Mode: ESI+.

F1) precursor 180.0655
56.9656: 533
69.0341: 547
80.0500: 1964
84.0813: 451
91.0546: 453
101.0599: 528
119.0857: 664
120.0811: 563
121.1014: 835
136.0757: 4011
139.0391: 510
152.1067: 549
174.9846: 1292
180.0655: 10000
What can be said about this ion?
Neutral losses: CO2 to 136.0757. Fragment formulas: 139.0391 C7H7O3+, 136.0757 C8H10NO+, 91.0546 C7H7+, 80.0500 C5H6N+, 69.0341 C4H5O+. Best ion formula, uncertain: C9H10NO3+. Confidence 0.85. Retention 168 s.

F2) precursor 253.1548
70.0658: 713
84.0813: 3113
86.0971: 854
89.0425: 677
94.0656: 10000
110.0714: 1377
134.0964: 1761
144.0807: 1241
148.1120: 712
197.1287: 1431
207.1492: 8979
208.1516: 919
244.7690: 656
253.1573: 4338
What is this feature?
Neutral losses: CH2O2 to 207.1492. Assigned ions: 207.1492 C12H19N2O+, 94.0656 C6H8N+, 84.0813 C5H10N+. C13H21N2O3+; most likely C13H20N2O3 as [M+H]+. No structure assigned. Class: Carboxylic acids and derivatives. Confidence 0.74. Retention 170 s.

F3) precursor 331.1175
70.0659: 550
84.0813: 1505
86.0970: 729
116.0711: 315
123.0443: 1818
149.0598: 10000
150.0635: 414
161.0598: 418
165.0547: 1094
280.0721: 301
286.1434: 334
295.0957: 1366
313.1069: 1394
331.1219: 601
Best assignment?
Neutral losses: H2O to 313.1069. Low-mass fragments fit 123.0443 C7H7O2+, 86.0970 C5H12N+, 84.0813 C5H10N+. Ranked ion formulas (unconfirmed): C10H25N2O6P2+ (63% of fragment height). Retention 179 s.

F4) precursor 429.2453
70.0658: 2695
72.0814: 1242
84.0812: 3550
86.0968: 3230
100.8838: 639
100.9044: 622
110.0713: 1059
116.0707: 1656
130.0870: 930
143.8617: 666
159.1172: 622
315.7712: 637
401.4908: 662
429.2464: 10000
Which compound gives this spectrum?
Low-mass fragments fit 159.1172 C12H15+, 130.0870 C6H12NO2+, 116.0707 C5H10NO2+, 110.0713 C5H8N3+, 86.0968 C5H12N+, 84.0812 C5H10N+, 72.0814 C4H10N+, 70.0658 C4H8N+. Ranked ion formulas (unconfirmed): C18H33N6O6+ (70% of fragment height). Retention 186 s.

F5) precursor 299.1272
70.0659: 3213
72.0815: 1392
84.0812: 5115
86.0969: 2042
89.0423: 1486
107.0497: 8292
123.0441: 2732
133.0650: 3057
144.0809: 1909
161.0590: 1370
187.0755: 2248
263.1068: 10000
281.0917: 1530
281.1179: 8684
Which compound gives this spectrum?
Neutral losses: H2O to 281.1179, 2 H2O to 263.1068. Low-mass fragments fit 144.0809 C10H10N+, 123.0441 C7H7O2+, 107.0497 C7H7O+, 86.0969 C5H12N+, 84.0812 C5H10N+, 72.0815 C4H10N+. Retention 197 s.

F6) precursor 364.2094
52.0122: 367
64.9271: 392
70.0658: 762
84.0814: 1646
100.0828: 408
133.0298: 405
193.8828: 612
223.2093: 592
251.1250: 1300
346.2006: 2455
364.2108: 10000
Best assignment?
Neutral losses: H2O to 346.2006. Peaks explained: 346.2006 C18H29NNaO4+, 84.0814 C5H10N+. Best ion formula, uncertain: C18H31NNaO5+. Confidence 0.66. Retention 200 s.

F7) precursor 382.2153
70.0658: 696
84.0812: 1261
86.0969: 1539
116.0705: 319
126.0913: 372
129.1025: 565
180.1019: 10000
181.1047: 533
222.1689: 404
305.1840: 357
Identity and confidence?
Ranked ion formulas (unconfirmed): C19H32N3O3S+ (70% of fragment height). The first would be C19H31N3O3S as [M+H]+. If C19H32N3O3S+: main product ions: 180.1019 C10H14NO2+, 86.0969 C5H12N+, 84.0812 C5H10N+. Retention 204 s.

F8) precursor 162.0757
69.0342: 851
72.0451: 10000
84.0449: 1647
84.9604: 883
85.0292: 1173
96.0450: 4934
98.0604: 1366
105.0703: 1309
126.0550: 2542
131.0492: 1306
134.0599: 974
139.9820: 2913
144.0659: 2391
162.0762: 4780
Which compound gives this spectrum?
Neutral losses: H2O to 144.0659, 2 H2O to 126.0550, CH2O2 + H2O to 98.0604. Fragments: 126.0550 C6H8NO2+, 96.0450 C5H6NO+, 72.0451 C3H6NO+. Ion formula C6H12NO4+; adduct and structure open. Class: Organooxygen compounds. Confidence 0.99. Retention 211 s.
Candidates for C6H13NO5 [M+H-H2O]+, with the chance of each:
Glucosamine, NC1C(O)OC(CO)C(O)C1O 0.30
2-amino-3,4,5,6-tetrahydroxyhexanal, NC(C=O)C(O)C(O)C(O)CO 0.09
other 0.61

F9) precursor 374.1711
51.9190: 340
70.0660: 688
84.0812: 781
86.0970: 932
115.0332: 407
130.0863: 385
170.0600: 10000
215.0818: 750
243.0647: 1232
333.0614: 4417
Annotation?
Low-mass fragments fit 86.0970 C5H12N+, 84.0812 C5H10N+. Retention 217 s.

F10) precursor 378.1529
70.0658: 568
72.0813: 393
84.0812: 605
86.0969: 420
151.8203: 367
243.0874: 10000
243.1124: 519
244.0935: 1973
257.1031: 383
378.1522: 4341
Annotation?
Low-mass fragments fit 84.0812 C5H10N+, 70.0658 C4H8N+. Retention 223 s.

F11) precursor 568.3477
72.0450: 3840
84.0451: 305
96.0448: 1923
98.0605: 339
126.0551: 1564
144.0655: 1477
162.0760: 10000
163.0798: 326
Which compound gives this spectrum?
Ranked ion formulas (unconfirmed): C30H50NO9+ (90% of fragment height). If C30H50NO9+: peaks explained: 162.0760 C6H12NO4+, 144.0655 C6H10NO3+, 126.0551 C6H8NO2+, 96.0448 C5H6NO+, 72.0450 C3H6NO+. Retention 226 s.

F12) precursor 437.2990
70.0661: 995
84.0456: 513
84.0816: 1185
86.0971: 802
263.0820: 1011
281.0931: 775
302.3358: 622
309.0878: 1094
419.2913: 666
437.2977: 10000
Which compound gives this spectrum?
Best ion formula, uncertain: C22H42N2NaO5+. Another ion of the same compound would help confirm this. Retention 227 s.

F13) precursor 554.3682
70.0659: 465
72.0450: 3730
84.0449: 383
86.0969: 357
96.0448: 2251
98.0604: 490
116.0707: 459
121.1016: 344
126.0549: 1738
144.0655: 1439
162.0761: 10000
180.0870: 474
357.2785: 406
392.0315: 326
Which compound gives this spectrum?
Fragment formulas: 162.0761 C6H12NO4+, 126.0549 C6H8NO2+, 96.0448 C5H6NO+, 72.0450 C3H6NO+. C30H52NO8+; most likely C30H51NO8 as [M+H]+. No structure assigned. Class: Steroids and steroid derivatives. Confidence 0.90. Retention 227 s.

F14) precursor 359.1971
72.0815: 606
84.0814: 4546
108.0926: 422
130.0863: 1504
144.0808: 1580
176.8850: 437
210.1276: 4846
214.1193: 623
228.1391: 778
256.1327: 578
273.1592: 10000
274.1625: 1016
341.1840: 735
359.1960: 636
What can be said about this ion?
Fragments: 210.1276 C15H16N+, 144.0808 C10H10N+, 130.0863 C6H12NO2+, 84.0814 C5H10N+. Ion formula C20H27N2O4+; adduct and structure open. Confidence 0.93. Retention 230 s.

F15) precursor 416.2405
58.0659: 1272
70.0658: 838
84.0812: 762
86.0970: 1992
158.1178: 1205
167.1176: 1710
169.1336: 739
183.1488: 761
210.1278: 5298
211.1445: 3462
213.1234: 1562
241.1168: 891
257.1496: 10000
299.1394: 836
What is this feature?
Low-mass fragments fit 169.1336 C9H17N2O+, 158.1178 C8H16NO2+, 86.0970 C5H12N+, 84.0812 C5H10N+, 70.0658 C4H8N+. Retention 235 s.

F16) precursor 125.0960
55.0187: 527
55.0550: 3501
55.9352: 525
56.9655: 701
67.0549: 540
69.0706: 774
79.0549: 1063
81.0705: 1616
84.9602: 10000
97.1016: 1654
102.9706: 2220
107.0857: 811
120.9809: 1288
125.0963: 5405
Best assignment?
Neutral losses: CO to 97.1016, C2H6O to 79.0549. Assigned ions: 97.1016 C7H13+, 55.0550 C4H7+. C8H13O+; most likely C8H12O as [M+H]+. No structure assigned. Retention 247 s.

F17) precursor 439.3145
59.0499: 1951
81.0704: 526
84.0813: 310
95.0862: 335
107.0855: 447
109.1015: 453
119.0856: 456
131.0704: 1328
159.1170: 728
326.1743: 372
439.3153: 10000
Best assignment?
Low-mass fragments fit 159.1170 C12H15+, 131.0704 C6H11O3+, 119.0856 C9H11+, 109.1015 C8H13+, 107.0855 C8H11+, 95.0862 C7H11+, 84.0813 C5H10N+, 81.0704 C6H9+. Retention 258 s.

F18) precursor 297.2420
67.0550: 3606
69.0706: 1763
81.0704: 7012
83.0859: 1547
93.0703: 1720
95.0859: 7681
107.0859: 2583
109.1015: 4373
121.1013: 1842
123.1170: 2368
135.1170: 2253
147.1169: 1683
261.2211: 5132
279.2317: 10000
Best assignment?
Neutral losses: H2O to 279.2317, 2 H2O to 261.2211. Peaks explained: 279.2317 C18H31O2+, 95.0859 C7H11+, 81.0704 C6H9+. A weak lead: FA 18:1;O2, C18H34O4, [M+H-H2O]+. Confidence 0.55. Retention 263 s.

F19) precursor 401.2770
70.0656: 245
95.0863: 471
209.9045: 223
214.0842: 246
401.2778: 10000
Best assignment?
Fragments: 214.0842 C11H13NNaO2+, 95.0863 C7H11+, 70.0656 C4H8N+. Best ion formula, uncertain: C22H38N2NaO3+. Confidence 0.90. Retention 269 s.
Candidates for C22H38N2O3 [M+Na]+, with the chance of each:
CCCCCCCCCCCCCCNC(=O)C=C1OC(=O)N2CCCC12 0.22
CC(C)NC(=O)C(C)C1CCC2(C)CCC(NC(=O)C3CC3)C(C)C2C1O 0.07
CC(=O)NC1CCC2(C)CCC(C(C)C(=O)N3CCCCC3)C(O)C2C1C 0.04
other 0.67

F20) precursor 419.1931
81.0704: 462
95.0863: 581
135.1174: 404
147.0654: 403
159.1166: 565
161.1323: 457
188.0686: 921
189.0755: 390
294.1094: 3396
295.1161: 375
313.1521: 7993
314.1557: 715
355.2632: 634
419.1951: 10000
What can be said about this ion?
Peaks explained: 313.1521 C16H22N2NaO3+, 188.0686 C9H11NNaO2+, 95.0863 C7H11+. Best ion formula, uncertain: C23H28N2NaO4+. Confidence 0.64. Retention 271 s.

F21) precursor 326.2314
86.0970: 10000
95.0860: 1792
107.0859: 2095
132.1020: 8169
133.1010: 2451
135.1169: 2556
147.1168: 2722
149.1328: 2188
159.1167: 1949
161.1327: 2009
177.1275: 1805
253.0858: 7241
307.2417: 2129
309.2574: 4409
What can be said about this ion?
Main product ions: 147.1168 C11H15+, 132.1020 C6H14NO2+, 86.0970 C5H12N+. Best ion formula, uncertain: C18H32NO4+. Confidence 0.87. Retention 272 s.

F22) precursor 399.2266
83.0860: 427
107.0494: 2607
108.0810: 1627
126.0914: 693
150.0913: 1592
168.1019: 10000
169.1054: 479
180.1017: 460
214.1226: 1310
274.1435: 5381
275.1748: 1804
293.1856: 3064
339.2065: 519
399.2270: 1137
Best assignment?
Fragments: 293.1856 C16H25N2O3+, 274.1435 C16H20NO3+, 168.1019 C9H14NO2+, 150.0913 C9H12NO+, 108.0810 C7H10N+, 107.0494 C7H7O+. C23H31N2O4+; most likely C23H30N2O4 as [M+H]+. No structure assigned. Confidence 0.84. Retention 275 s.

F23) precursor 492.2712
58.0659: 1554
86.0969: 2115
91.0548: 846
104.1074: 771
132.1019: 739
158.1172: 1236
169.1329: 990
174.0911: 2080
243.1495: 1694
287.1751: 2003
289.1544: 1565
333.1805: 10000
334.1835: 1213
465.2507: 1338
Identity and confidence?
Main product ions: 333.1805 C18H25N2O4+, 174.0911 C11H12NO+, 86.0969 C5H12N+. Best ion formula, uncertain: C25H38N3O7+. Confidence 0.52. Retention 282 s.

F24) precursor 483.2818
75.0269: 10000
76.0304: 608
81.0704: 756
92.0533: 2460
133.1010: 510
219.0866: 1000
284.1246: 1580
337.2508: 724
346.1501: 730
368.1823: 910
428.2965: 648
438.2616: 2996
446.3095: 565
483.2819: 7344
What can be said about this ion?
Neutral losses: CH3NO to 438.2616. Ion formula C26H40N2NaO5+; adduct and structure open. Another ion of the same compound would help confirm this. Retention 283 s.

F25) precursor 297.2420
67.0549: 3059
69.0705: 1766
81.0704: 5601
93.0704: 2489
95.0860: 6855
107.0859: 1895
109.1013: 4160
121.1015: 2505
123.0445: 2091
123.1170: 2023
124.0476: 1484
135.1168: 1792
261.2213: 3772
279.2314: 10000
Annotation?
Neutral losses: H2O to 279.2314, 2 H2O to 261.2213. Fragments: 95.0860 C7H11+, 81.0704 C6H9+. Ion formula C18H33O3+; adduct and structure open. Confidence 1.00. Retention 305 s.

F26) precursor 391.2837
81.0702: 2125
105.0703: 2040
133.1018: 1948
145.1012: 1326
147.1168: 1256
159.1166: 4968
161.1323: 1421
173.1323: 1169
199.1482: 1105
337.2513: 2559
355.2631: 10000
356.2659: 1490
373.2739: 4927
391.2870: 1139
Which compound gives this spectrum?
Neutral losses: H2O to 373.2739, 2 H2O to 355.2631. Assigned ions: 373.2739 C24H37O3+, 355.2631 C24H35O2+, 159.1166 C12H15+, 81.0702 C6H9+. C24H39O4+; most likely C24H38O4 as [M+H]+. No structure assigned. Class: Steroids and steroid derivatives. Confidence 0.79. Retention 319 s.
Candidates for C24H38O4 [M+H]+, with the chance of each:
CC(CCC(=O)O)C1CCC2C3CC(=O)C4CC(O)CCC4(C)C3CCC12C 0.09
3beta,7beta-Dihydroxychol-5-en-24-oic Acid, CC(CCC(=O)O)C1CCC2C3C(O)C=C4CC(O)CCC4(C)C3CCC12C 0.05
other 0.86

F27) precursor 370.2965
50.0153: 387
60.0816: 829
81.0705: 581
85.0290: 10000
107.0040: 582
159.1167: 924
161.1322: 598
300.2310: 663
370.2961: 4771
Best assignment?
Assigned ions: 159.1167 C12H15+, 85.0290 C4H5O2+. C21H40NO4+; most likely C21H40NO4 as [M]+. No structure assigned. Class: Fatty Acyls. Confidence 0.85. Retention 340 s.

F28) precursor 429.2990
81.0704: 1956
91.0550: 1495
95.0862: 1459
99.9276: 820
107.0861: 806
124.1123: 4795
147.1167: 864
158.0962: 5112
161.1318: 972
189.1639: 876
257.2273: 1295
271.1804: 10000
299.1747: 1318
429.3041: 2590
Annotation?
Ion formula C27H41O4+; adduct and structure open. This scan alone may not settle the call. Much of the strong signal is not assigned to this ion. Retention 341 s.

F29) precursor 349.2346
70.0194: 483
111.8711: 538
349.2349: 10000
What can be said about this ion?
Ion formula C19H34NaO4+; adduct and structure open. Another ion of the same compound would help confirm this. Retention 355 s.

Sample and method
Species: Rattus norvegicus
Mass spectrometer: Q Exactive
Preparation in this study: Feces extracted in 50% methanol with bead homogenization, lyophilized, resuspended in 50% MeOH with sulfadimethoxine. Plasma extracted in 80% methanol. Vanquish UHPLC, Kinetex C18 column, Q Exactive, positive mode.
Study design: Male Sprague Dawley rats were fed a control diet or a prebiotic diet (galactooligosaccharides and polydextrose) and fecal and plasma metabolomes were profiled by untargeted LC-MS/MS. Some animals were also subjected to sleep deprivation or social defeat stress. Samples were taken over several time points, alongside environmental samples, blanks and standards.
Time: time point 1
Method: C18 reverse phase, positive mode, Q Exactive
Strain: Sprague Dawley
Material: feces
Extract: methanol-water methanol-water (1:1)
Treatment: control diet
Latitude and longitude as deposited: 42.06 N, 87.67 W
Title: ONR Primary - Stool and Plasma
Accession: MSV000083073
